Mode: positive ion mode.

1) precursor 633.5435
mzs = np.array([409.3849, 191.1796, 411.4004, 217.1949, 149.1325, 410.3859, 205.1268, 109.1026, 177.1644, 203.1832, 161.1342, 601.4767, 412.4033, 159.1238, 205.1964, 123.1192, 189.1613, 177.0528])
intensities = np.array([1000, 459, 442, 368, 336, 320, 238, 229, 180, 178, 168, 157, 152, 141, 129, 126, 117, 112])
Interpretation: Tentative composition C40H73O5+. (p = 0.57). tR 17.5 min.
Peak assignments: 411.4004: C30H51+; 217.1949: C16H25+; 205.1964: C15H25+; 191.1796: C14H23+; 189.1613: C14H21+; 177.1644: C13H21+; 177.0528: C10H9O3+; 149.1325: C11H17+; 109.1026: C8H13+

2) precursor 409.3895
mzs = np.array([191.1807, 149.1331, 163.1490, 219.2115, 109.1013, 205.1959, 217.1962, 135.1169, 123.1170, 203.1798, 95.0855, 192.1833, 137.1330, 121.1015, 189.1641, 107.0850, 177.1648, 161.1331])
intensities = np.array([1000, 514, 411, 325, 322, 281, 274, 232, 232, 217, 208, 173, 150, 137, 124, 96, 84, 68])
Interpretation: Tentative composition C26H50NO2+. What was isolated is the M+1 isotope of that ion. (p = 0.51). tR 17.5 min.

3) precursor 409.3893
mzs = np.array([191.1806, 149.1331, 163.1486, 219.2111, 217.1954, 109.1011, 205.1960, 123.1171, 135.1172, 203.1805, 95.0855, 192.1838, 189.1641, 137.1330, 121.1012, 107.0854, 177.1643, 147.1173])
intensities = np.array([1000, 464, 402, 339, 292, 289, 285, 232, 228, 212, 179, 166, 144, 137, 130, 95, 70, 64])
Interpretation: Tentative composition C26H50NO2+. What was isolated is the M+1 isotope of that ion. (p = 0.53). tR 17.5 min.

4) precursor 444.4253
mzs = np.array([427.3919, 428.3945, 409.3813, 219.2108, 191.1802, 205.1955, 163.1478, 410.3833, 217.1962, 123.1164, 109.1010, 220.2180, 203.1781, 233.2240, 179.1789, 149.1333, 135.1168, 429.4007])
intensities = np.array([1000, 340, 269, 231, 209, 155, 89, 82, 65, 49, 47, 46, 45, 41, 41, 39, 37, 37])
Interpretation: Likely formula C30H50O ([M+NH4]+, ion C30H54NO+). This scan alone may not settle the call. (p = 0.87). tR 17.5 min.
Peak assignments: 427.3919: C30H51O+ loss of NH3; 409.3813: C30H49+ loss of H2O + NH3; 233.2240: C17H29+; 219.2108: C16H27+; 217.1962: C16H25+; 205.1955: C15H25+; 203.1781: C15H23+; 191.1802: C14H23+; 179.1789: C13H23+; 163.1478: C12H19+; 123.1164: C9H15+; 109.1010: C8H13+

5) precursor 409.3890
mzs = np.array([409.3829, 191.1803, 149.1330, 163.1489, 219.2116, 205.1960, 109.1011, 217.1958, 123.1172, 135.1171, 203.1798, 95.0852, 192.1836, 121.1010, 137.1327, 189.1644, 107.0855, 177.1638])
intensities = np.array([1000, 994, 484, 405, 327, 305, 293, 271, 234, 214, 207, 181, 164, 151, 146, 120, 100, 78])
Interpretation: Low-mass fragments fit 163.1489 C12H19+, 149.1330 C11H17+, 135.1171 C10H15+, 123.1172 C9H15+. tR 17.6 min.

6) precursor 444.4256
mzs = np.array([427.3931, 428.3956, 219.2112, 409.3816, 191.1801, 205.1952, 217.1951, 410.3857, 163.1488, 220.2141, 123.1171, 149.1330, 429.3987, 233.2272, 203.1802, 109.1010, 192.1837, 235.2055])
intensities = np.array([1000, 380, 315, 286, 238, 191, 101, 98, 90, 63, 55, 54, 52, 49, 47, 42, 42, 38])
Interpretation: Low-mass fragments fit 163.1488 C12H19+, 149.1330 C11H17+, 123.1171 C9H15+. tR 17.6 min.

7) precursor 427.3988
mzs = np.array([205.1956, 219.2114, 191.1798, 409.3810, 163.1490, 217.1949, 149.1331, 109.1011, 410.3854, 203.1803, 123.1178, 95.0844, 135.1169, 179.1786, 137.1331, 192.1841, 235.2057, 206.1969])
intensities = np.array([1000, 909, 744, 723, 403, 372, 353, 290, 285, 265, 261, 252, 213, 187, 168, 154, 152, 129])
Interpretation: Low-mass fragments fit 163.1490 C12H19+, 149.1331 C11H17+, 137.1331 C10H17+, 123.1178 C9H15+. tR 17.6 min.

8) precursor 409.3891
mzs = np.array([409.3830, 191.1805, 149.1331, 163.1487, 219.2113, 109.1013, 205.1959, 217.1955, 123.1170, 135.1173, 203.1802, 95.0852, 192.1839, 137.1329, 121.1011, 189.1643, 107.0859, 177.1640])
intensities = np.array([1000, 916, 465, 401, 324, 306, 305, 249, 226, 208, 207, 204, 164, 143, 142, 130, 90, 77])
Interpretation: Low-mass fragments fit 163.1487 C12H19+, 149.1331 C11H17+, 137.1329 C10H17+, 135.1173 C10H15+, 107.0859 C8H11+. tR 17.6 min.

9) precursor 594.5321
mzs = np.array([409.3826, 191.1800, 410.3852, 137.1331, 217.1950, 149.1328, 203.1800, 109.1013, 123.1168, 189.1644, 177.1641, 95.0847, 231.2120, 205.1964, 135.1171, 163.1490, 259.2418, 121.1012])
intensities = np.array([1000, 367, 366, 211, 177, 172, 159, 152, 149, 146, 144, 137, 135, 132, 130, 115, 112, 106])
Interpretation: Low-mass fragments fit 163.1490 C12H19+, 149.1328 C11H17+, 137.1331 C10H17+, 135.1171 C10H15+. tR 17.6 min.

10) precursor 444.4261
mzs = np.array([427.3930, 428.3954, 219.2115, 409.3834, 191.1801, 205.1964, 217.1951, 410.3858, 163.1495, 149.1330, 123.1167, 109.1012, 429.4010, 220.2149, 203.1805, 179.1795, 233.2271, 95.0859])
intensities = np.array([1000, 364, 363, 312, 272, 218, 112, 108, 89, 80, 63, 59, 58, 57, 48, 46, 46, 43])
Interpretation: Low-mass fragments fit 163.1495 C12H19+, 149.1330 C11H17+. tR 17.6 min.

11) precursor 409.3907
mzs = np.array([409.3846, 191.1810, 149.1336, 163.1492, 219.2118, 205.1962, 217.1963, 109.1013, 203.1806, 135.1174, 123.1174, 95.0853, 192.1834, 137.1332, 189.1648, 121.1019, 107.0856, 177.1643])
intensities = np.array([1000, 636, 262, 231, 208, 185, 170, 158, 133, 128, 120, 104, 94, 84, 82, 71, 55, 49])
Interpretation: Low-mass fragments fit 163.1492 C12H19+, 149.1336 C11H17+, 137.1332 C10H17+, 135.1174 C10H15+, 123.1174 C9H15+, 121.1019 C9H13+. tR 17.6 min.

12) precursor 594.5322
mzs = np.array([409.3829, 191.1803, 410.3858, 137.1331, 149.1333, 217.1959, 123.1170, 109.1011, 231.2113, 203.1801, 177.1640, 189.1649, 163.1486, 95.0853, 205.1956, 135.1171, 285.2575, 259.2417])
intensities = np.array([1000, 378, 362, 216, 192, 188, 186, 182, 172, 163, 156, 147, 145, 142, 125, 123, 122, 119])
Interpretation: Low-mass fragments fit 163.1486 C12H19+, 149.1333 C11H17+, 137.1331 C10H17+, 135.1171 C10H15+. tR 17.6 min.

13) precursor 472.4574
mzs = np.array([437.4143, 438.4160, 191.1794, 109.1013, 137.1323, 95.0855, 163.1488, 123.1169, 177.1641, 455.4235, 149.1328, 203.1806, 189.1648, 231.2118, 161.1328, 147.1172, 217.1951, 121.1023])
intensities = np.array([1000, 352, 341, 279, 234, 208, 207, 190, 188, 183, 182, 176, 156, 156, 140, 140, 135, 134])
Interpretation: Low-mass fragments fit 163.1488 C12H19+, 149.1328 C11H17+, 121.1023 C9H13+. tR 17.6 min.

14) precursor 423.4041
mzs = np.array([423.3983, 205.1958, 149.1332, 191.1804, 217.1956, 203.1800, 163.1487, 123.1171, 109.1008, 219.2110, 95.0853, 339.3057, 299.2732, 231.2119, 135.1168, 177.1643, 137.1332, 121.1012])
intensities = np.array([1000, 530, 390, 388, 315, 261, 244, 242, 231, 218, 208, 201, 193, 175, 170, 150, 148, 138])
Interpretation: Tentative composition C31H51+. (p = 0.80). tR 17.6 min.
Peak assignments: 423.3983: C31H51+ (precursor); 339.3057: C25H39+ loss of C6H12; 299.2732: C22H35+; 231.2119: C17H27+; 219.2110: C16H27+; 217.1956: C16H25+; 205.1958: C15H25+; 203.1800: C15H23+; 191.1804: C14H23+; 177.1643: C13H21+; 163.1487: C12H19+; 149.1332: C11H17+; 137.1332: C10H17+; 135.1168: C10H15+; 123.1171: C9H15+; 121.1012: C9H13+; 109.1008: C8H13+; 95.0853: C7H11+

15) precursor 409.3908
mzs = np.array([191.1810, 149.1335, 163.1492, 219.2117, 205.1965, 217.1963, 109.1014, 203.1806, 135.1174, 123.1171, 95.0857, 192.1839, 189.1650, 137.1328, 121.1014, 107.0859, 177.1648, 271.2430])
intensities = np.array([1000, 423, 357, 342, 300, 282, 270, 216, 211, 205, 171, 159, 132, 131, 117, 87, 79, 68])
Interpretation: Low-mass fragments fit 163.1492 C12H19+, 149.1335 C11H17+, 137.1328 C10H17+, 135.1174 C10H15+, 123.1171 C9H15+, 121.1014 C9H13+, 107.0859 C8H11+. tR 17.7 min.

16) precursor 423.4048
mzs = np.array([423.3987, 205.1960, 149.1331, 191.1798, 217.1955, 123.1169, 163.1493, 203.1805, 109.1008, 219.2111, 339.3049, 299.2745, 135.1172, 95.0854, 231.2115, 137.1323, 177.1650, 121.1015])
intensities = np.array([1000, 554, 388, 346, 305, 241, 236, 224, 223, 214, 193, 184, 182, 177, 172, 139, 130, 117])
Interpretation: Low-mass fragments fit 163.1493 C12H19+, 149.1331 C11H17+, 135.1172 C10H15+, 121.1015 C9H13+. tR 17.7 min.

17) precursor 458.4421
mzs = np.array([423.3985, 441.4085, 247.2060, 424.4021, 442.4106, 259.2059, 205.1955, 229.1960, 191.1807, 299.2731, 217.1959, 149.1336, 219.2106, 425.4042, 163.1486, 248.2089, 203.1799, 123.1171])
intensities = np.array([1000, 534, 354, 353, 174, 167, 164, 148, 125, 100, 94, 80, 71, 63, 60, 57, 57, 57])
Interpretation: Low-mass fragments fit 163.1486 C12H19+, 149.1336 C11H17+, 123.1171 C9H15+. tR 17.7 min.

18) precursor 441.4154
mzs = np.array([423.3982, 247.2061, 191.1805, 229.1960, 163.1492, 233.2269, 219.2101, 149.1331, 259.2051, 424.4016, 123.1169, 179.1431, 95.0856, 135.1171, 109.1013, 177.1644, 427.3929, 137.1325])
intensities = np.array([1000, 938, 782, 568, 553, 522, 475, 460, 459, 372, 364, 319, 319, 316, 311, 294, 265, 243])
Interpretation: Tentative composition C31H53O+. (p = 0.61). tR 17.7 min.
Peak assignments: 427.3929: C30H51O+ loss of CH2; 423.3982: C31H51+ loss of H2O; 259.2051: C18H27O+; 247.2061: C17H27O+; 233.2269: C17H29+; 229.1960: C17H25+; 219.2101: C16H27+; 191.1805: C14H23+; 179.1431: C12H19O+; 177.1644: C13H21+; 163.1492: C12H19+; 149.1331: C11H17+; 137.1325: C10H17+; 135.1171: C10H15+; 123.1169: C9H15+; 109.1013: C8H13+; 95.0856: C7H11+

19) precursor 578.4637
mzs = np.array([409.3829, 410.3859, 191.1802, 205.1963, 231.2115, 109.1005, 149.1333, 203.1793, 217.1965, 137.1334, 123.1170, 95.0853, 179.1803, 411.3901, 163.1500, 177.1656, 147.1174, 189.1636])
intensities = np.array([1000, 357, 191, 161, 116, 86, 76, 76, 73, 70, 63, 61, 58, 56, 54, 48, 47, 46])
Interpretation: Low-mass fragments fit 149.1333 C11H17+, 137.1334 C10H17+. tR 17.7 min.

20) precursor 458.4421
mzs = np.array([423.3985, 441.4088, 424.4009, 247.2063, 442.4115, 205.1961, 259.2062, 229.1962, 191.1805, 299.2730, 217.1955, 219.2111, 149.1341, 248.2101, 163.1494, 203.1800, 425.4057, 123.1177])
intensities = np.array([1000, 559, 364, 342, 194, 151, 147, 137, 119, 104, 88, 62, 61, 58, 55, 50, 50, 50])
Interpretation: Low-mass fragments fit 163.1494 C12H19+, 149.1341 C11H17+. tR 17.7 min.

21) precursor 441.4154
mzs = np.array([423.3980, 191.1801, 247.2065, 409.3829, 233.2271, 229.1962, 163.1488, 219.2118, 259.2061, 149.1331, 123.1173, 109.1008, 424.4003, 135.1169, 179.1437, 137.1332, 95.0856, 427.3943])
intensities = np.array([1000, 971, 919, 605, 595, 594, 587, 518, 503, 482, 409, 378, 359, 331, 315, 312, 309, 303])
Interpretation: Likely formula C31H52O ([M+H]+, ion C31H53O+). (p = 0.89). tR 17.7 min.
Peak assignments: 427.3943: C30H51O+ loss of CH2; 423.3980: C31H51+ loss of H2O; 409.3829: C30H49+ loss of CH4O; 259.2061: C18H27O+; 247.2065: C17H27O+; 233.2271: C17H29+; 229.1962: C17H25+; 219.2118: C16H27+; 191.1801: C14H23+; 179.1437: C12H19O+; 163.1488: C12H19+; 149.1331: C11H17+; 137.1332: C10H17+; 135.1169: C10H15+; 123.1173: C9H15+; 109.1008: C8H13+; 95.0856: C7H11+

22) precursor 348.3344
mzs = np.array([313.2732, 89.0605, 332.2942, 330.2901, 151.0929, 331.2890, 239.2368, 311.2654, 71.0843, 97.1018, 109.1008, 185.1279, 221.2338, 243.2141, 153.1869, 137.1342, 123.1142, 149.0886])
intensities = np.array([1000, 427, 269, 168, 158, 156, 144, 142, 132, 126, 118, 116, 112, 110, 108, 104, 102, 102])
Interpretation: Low-mass fragments fit 97.1018 C7H13+, 89.0605 C4H9O2+, 71.0843 C5H11+. tR 17.7 min.

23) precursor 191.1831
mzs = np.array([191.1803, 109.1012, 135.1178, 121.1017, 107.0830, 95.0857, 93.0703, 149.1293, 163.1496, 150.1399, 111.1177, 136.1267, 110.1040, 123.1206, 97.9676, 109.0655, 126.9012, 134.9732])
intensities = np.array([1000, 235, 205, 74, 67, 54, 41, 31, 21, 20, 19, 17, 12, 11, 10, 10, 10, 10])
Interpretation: Low-mass fragments fit 163.1496 C12H19+. tR 17.7 min.

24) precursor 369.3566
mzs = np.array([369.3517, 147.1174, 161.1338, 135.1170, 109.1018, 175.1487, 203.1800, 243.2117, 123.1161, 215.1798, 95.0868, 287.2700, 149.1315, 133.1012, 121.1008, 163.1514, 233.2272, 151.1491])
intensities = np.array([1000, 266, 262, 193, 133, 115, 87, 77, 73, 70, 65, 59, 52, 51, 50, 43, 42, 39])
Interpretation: Low-mass fragments fit 151.1491 C11H19+, 109.1018 C8H13+, 95.0868 C7H11+. tR 17.7 min.

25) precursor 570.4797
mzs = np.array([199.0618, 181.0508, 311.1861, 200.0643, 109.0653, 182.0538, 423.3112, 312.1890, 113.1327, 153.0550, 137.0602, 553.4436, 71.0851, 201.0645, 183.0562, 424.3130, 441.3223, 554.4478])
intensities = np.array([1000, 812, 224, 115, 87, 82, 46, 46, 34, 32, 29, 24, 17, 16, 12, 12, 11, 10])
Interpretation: Tentative composition C33H64NO6+. This scan alone may not settle the call. tR 17.7 min.

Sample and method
Source given for the study: eudicotyledons
Acquired on: Maxis II q-TOF
Preparation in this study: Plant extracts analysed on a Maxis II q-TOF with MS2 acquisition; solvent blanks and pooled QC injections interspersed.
This injection: material: stem
Title: Various plant parts
